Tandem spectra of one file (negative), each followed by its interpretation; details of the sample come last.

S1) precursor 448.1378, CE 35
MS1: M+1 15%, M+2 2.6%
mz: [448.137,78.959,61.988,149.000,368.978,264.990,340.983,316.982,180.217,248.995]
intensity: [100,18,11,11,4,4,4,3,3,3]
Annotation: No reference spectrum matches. Ranked ion formulas (unconfirmed): C18H27NO10P- 0.37. Observed at 9.6 min.

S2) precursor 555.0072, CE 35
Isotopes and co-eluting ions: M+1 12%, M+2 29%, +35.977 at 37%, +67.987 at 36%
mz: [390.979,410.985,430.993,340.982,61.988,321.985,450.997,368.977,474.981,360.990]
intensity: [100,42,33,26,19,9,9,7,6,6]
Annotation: Reads as inorganic or metal-containing ion. Observed at 9.6 min.

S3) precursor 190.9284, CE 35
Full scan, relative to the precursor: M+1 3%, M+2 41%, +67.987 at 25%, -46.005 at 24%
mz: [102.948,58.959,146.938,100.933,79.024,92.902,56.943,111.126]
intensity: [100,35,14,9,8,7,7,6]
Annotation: Reads as inorganic or metal-containing ion. Observed at 9.6 min.

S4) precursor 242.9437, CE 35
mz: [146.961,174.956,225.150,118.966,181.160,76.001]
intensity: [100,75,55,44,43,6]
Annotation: Reads as inorganic or metal-containing ion. This scan alone may not settle the call. The spectrum may be mixed. Observed at 9.6 min.

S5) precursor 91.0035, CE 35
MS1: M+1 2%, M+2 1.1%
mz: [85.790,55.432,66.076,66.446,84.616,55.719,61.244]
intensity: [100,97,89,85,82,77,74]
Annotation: Reads as inorganic or metal-containing ion. This scan alone may not settle the call. Observed at 9.7 min.

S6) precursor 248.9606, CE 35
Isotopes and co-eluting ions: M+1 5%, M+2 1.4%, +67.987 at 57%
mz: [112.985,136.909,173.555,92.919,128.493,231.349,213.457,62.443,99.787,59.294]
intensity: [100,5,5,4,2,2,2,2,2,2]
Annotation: Reads as inorganic or metal-containing ion. This scan alone may not settle the call. Observed at 9.7 min.

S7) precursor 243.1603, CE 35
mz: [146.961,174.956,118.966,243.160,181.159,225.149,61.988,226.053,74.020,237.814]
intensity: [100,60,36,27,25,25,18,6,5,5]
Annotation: Composition C13H23O4-; not identified further. Much of the strong signal is not assigned to this ion. The spectrum may be mixed. Observed at 9.7 min.

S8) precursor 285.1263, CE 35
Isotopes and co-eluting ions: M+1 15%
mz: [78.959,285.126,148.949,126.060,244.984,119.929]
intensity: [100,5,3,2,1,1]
annotation: ["O3P-","C14H22O4P- (precursor)",null,null,null,null]
Annotation: Ion C14H22O4P-, likely [M-H]- of C14H23O4P; structure open. Observed at 9.7 min.

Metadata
Organism: Vibrio cholerae
MS platform: Thermo Fusion Orbitrap
Strain: N16961 background
Material: bacterial cells
Method: rp neg
Sample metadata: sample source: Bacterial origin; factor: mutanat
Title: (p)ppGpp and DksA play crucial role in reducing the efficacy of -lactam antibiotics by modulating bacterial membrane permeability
